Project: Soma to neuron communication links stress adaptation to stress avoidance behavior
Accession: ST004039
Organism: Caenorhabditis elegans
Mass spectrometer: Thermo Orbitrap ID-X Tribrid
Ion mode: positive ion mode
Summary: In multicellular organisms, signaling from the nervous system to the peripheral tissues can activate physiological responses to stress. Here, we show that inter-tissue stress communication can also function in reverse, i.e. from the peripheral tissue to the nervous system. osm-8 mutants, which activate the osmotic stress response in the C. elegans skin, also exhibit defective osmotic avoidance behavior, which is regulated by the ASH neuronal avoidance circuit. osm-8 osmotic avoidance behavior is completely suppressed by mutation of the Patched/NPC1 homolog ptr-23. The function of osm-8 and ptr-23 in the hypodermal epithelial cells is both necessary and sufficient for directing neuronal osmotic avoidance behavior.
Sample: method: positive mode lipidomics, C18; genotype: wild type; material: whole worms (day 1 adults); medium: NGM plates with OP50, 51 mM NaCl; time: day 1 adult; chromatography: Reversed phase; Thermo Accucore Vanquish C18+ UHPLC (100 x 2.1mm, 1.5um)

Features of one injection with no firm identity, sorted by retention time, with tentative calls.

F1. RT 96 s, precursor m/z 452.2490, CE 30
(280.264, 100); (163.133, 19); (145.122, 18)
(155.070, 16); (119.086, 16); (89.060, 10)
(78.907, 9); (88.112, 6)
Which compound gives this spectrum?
Ranked ion formulas (unconfirmed): C20H38NO10+, score 0.92. Assuming C20H38NO10+: peaks explained: 163.133 C8H19O3+, 155.070 C8H11O3+, 145.122 C8H17O2+, 119.086 C9H11+, 89.060 C4H9O2+. The spectrum may be mixed.

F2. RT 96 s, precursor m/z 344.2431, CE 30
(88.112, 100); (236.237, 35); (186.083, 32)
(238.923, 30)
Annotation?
Best ion formula, uncertain: C18H34NO5+. This scan alone may not settle the call. (p = 0.85) The spectrum may be mixed.
Assigned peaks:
236.237: C16H30N+
88.112: C5H14N+

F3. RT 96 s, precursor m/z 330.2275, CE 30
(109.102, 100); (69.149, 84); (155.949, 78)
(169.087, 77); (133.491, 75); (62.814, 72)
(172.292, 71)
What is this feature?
Best ion formula, uncertain: C17H32NO5+. This scan alone may not settle the call. Much of the strong signal is not assigned to this ion. The spectrum may be mixed.

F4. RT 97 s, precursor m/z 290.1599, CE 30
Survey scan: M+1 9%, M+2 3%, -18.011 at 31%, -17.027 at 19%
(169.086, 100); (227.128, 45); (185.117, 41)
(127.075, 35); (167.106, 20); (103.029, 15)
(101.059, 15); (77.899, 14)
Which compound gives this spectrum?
Likely formula C13H20O6 ([M+NH4]+, ion C13H24NO6+). (p = 0.85).
Assigned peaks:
227.128: C12H19O4+ loss of CH5NO2
185.117: C10H17O3+
169.086: C9H13O3+
167.106: C10H15O2+
127.075: C7H11O2+
101.059: C5H9O2+

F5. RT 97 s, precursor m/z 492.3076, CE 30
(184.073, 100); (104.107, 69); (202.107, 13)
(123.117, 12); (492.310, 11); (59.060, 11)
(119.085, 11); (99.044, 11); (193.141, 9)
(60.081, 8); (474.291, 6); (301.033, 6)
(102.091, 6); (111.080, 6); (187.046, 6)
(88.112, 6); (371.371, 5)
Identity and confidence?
Tentatively the lipid LPC 16:2 (C24H46NO7P, [M+H]+). (p = 0.57) The spectrum may be mixed.
Assigned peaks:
492.310: precursor
202.107: C9H16NO4+
184.073: C5H15NO4P+
123.117: C9H15+
119.085: C9H11+
111.080: C7H11O+
104.107: C5H14NO+
102.091: C5H12NO+
99.044: C5H7O2+
88.112: C5H14N+
60.081: C3H10N+

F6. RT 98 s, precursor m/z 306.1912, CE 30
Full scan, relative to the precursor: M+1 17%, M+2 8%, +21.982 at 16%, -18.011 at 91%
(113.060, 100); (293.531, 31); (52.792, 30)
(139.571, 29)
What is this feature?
Best ion formula, uncertain: C14H28NO6+. This scan alone may not settle the call. (p = 0.87).
Assigned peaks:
113.060: C6H9O2+

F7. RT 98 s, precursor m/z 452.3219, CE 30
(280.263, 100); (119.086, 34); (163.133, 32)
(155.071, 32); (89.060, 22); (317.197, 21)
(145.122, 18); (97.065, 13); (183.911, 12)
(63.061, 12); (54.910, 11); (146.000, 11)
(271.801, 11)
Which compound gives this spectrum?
Best ion formula, uncertain: C22H46NO8+. The spectrum may be mixed.

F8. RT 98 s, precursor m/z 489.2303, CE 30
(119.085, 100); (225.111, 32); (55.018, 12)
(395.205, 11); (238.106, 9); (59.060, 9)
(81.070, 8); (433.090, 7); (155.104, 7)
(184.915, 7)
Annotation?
Ranked ion formulas (unconfirmed): C18H31F2N10O2S+, score 1.00. The first would be C18H30F2N10O2S as [M+H]+. Assuming C18H31F2N10O2S+: fragments: 395.205 C15H24FN10O2+, 225.111 C10H19F2OS+, 119.085 C9H11+, 81.070 C6H9+, 59.060 C2H7N2+, 55.018 C3H3O+. The spectrum may be mixed.

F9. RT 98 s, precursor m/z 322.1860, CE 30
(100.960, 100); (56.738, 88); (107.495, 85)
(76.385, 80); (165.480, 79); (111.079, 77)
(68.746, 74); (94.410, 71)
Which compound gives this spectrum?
Best ion formula, uncertain: C14H28NO7+. This ion alone may not settle the call. Much of the strong signal is not assigned to this ion. The spectrum may be mixed.

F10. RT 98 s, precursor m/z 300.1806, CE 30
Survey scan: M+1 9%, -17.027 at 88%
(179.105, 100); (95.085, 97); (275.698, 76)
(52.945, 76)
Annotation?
Best ion formula, uncertain: C15H26NO5+. This scan alone may not settle the call.

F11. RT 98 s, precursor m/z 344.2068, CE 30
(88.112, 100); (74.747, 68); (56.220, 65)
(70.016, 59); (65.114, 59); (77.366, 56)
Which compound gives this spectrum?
Best ion formula, uncertain: C17H30NO6+. This scan alone may not settle the call. Much of the strong signal is not assigned to this ion. The spectrum may be mixed.

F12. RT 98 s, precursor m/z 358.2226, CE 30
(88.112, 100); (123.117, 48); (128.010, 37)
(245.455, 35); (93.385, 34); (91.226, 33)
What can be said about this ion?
Best ion formula, uncertain: C18H32NO6+. This scan alone may not settle the call. (p = 0.77) The spectrum may be mixed.
Assigned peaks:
128.010: C5H4O4+•
123.117: C9H15+
88.112: C5H14N+

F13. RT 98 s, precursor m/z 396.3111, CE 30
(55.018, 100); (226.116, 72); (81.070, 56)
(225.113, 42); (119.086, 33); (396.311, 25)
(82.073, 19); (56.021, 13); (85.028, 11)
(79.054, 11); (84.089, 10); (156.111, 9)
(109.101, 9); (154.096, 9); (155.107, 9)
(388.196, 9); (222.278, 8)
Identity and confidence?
Fragments with one fitting formula: 155.107 C9H15O2+, 119.086 C9H11+, 109.101 C8H13+, 85.028 C4H5O2+, 81.070 C6H9+, 79.054 C6H7+, 55.018 C3H3O+. The spectrum may be mixed.

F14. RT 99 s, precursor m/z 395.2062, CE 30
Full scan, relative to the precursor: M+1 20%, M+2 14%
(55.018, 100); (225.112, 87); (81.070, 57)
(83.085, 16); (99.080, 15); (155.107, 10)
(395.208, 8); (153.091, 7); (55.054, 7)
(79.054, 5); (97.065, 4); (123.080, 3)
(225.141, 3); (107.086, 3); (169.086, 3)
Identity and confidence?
Best ion formula, uncertain: C21H31O7+. (p = 0.85).
Assigned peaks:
395.208: precursor
225.112: C12H17O4+
155.107: C9H15O2+
153.091: C9H13O2+
99.080: C6H11O+
97.065: C6H9O+
83.085: C6H11+
81.070: C6H9+
79.054: C6H7+
55.054: C4H7+
55.018: C3H3O+

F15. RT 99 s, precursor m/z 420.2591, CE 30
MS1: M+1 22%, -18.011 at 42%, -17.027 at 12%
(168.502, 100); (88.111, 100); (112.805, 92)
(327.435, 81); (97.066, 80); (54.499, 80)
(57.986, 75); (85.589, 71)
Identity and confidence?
Best ion formula, uncertain: C20H38NO8+. This scan alone may not settle the call. Much of the strong signal is not assigned to this ion.

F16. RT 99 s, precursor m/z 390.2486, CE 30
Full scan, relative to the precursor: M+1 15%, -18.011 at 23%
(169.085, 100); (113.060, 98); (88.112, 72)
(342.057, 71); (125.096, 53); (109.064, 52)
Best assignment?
Best ion formula, uncertain: C19H36NO7+. This scan alone may not settle the call. (p = 0.86).
Assigned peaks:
169.085: C9H13O3+
125.096: C8H13O+
113.060: C6H9O2+
109.064: C7H9O+
88.112: C5H14N+

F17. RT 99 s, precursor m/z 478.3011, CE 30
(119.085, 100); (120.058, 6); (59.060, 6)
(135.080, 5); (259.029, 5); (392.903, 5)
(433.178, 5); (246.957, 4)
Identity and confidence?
Fragments with one fitting formula: 135.080 C9H11O+, 119.085 C9H11+, 59.060 C2H7N2+. The spectrum may be mixed.

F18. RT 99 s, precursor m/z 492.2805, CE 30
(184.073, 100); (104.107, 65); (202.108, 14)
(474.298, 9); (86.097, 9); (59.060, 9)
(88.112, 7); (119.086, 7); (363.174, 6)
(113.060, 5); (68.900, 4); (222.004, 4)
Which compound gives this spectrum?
Fragments with one fitting formula: 104.107 C5H14NO+, 88.112 C5H14N+, 86.097 C5H12N+, 59.060 C2H7N2+. Often a marker: 104.107 (choline); isomers are possible. The spectrum may be mixed.

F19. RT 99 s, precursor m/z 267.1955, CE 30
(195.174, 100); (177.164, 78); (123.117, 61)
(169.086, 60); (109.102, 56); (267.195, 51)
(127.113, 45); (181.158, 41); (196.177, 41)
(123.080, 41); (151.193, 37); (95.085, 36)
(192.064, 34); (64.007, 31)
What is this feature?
Best ion formula, uncertain: C16H27O3+. (p = 0.71) The spectrum may be mixed.
Assigned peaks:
267.195: precursor
195.174: C13H23O+ loss of C3H4O2
181.158: C12H21O+ loss of C4H6O2
177.164: C13H21+ loss of C3H6O3
169.086: C9H13O3+ loss of C7H14
123.117: C9H15+
123.080: C8H11O+
109.102: C8H13+
95.085: C7H11+
